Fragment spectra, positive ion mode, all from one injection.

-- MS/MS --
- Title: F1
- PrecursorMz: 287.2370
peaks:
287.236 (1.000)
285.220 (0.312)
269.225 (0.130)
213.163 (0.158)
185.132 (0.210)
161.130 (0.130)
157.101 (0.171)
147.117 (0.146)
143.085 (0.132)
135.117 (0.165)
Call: Composition C20H31O+; not identified further. RT = 415 s.
Fragment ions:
  m/z 135.117 C10H15+
  m/z 143.085 C11H11+
  m/z 147.117 C11H15+
  m/z 157.101 C12H13+
  m/z 185.132 C14H17+
  m/z 213.163 C16H21+ (loss of C4H10O)
  m/z 269.225 C20H29+ (loss of H2O)
  m/z 287.236 C20H31O+ (precursor)

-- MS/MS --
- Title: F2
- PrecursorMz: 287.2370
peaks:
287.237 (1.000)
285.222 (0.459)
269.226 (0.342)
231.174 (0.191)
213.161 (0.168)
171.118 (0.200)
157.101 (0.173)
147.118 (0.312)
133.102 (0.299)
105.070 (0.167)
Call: Composition C20H31O+; not identified further. RT = 176 s.
Fragment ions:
  m/z 105.070 C8H9+
  m/z 133.102 C10H13+
  m/z 147.118 C11H15+
  m/z 157.101 C12H13+
  m/z 171.118 C13H15+
  m/z 231.174 C16H23O+ (loss of C4H8)
  m/z 269.226 C20H29+ (loss of H2O)
  m/z 287.237 C20H31O+ (precursor)

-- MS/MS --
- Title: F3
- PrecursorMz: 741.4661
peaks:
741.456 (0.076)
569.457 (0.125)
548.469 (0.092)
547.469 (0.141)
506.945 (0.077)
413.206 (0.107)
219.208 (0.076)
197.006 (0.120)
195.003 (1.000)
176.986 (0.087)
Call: Best ion formula, uncertain: C38H71NaO10P+. RT = 623 s

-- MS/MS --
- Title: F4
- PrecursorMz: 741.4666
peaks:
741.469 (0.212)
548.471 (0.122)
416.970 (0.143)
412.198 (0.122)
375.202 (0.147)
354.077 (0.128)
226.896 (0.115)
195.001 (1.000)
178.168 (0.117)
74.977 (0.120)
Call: Best ion formula, uncertain: C38H71NaO10P+. RT = 619 s

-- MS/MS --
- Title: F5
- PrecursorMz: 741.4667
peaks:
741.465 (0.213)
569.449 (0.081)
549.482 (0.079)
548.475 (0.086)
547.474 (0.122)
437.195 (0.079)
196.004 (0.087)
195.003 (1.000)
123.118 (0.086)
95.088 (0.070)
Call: Best ion formula, uncertain: C38H71NaO10P+. RT = 624 s.
Fragment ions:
  m/z 123.118 C9H15+
  m/z 195.003 C3H9NaO6P+
  m/z 741.465 C38H71NaO10P+ (precursor)

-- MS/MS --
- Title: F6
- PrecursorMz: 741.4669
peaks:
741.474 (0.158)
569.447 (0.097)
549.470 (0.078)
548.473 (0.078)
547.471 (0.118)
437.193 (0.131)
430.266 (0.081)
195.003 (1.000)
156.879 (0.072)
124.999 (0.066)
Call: Best ion formula, uncertain: C38H71NaO10P+. RT = 178 s.
Fragment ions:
  m/z 195.003 C3H9NaO6P+
  m/z 741.474 C38H71NaO10P+ (precursor)

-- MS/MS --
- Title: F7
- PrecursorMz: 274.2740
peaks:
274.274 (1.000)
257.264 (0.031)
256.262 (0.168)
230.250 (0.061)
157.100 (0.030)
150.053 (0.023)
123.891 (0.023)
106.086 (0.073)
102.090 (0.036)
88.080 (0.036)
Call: Composition C16H36NO2+; not identified further. RT = 599 s

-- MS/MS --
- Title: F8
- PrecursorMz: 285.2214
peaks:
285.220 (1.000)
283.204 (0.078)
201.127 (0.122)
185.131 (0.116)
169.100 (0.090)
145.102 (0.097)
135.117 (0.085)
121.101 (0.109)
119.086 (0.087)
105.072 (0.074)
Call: Best ion formula, uncertain: C20H29O+. RT = 171 s.
Fragment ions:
  m/z 119.086 C9H11+
  m/z 121.101 C9H13+
  m/z 135.117 C10H15+
  m/z 145.102 C11H13+
  m/z 169.100 C13H13+
  m/z 185.131 C14H17+
  m/z 201.127 C14H17O+ (loss of C6H12)
  m/z 285.220 C20H29O+ (precursor)

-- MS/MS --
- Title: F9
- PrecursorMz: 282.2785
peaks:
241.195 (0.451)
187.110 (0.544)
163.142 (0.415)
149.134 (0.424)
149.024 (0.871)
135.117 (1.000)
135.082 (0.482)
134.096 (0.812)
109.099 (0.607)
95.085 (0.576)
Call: Best ion formula, uncertain: C18H36NO+. Much of the strong signal is not assigned to this ion. RT = 416 s

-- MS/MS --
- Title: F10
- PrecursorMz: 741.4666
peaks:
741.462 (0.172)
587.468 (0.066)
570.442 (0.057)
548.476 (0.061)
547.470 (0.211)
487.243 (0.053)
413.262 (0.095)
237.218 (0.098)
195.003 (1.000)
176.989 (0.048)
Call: C38H71NaO10P+; most likely C38H71O10P as [M+Na]+. No structure assigned. Likely class: Glycerophospholipids. RT = 639 s.
Fragment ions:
  m/z 195.003 C3H9NaO6P+
  m/z 237.218 C14H30NaO+
  m/z 741.462 C38H71NaO10P+ (precursor)

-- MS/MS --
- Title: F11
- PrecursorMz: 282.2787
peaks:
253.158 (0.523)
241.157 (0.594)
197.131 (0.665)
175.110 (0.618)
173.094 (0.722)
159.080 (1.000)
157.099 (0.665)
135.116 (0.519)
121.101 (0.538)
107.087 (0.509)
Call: Best ion formula, uncertain: C18H36NO+. A better scan would help confirm this. Much of the strong signal is not assigned to this ion. RT = 176 s

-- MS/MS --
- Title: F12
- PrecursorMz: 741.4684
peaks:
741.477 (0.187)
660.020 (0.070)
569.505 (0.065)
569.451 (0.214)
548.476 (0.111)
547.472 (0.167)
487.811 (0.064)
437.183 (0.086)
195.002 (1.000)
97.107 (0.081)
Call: Best ion formula, uncertain: C38H71NaO10P+. RT = 141 s

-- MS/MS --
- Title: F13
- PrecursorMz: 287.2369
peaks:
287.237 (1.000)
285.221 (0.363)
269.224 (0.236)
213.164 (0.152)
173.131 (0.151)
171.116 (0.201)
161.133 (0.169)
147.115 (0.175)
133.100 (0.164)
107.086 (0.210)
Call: Composition C20H31O+; not identified further. RT = 655 s.
Fragment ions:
  m/z 107.086 C8H11+
  m/z 133.100 C10H13+
  m/z 161.133 C12H17+
  m/z 171.116 C13H15+
  m/z 173.131 C13H17+
  m/z 213.164 C16H21+ (loss of C4H10O)
  m/z 269.224 C20H29+ (loss of H2O)
  m/z 287.237 C20H31O+ (precursor)

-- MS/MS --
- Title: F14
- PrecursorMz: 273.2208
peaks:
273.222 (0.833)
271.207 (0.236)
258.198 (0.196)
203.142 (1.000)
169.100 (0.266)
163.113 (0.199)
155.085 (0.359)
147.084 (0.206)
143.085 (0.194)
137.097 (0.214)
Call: Best ion formula, uncertain: C19H29O+. RT = 649 s

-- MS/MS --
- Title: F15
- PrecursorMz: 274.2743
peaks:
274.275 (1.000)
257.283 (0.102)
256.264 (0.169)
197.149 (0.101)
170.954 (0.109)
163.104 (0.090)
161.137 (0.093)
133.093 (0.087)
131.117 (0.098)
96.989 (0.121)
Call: Best ion formula, uncertain: C16H36NO2+. RT = 355 s

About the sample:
MS platform: maXis
Run type: blank
Study: Cave Bacteria Metabolic Profiling
